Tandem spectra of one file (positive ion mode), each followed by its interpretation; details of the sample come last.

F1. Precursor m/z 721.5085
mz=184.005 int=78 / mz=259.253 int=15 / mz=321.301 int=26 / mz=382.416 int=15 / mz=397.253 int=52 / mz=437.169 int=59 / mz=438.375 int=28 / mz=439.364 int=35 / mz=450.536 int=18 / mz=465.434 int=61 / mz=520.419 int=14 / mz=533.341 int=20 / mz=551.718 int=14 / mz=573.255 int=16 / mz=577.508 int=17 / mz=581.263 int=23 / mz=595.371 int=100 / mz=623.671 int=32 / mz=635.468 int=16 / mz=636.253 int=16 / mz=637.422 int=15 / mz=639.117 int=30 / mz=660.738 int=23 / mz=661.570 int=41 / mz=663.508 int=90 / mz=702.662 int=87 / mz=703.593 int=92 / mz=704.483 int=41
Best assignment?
Neutral losses: NH3 to 704.483. RT 26.2 min.

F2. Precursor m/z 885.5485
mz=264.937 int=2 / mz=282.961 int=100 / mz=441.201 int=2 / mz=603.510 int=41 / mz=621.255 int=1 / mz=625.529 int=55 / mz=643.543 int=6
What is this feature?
Best ion formula, uncertain: C45H83NaO13P+. A better scan would help confirm this. RT 17.3 min.

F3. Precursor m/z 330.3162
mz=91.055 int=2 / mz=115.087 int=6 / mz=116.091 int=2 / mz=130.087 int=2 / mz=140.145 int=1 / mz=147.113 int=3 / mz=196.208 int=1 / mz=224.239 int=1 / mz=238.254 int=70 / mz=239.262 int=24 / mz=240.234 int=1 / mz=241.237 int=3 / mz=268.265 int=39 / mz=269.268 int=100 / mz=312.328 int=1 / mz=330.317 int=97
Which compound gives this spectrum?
Best ion formula, uncertain: C23H40N+. Another ion of the same compound would help confirm this. RT 7.6 min.

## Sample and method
Organism or sample type: Homo sapiens
Mass spectrometer: LTQ Orbitrap Velos
Study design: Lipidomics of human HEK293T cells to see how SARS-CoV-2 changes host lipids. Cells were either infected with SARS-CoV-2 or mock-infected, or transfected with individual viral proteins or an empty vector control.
Time: 48 h
Treatment: viral protein S plasmid
Strain: HEK293T
Material: cells
Study: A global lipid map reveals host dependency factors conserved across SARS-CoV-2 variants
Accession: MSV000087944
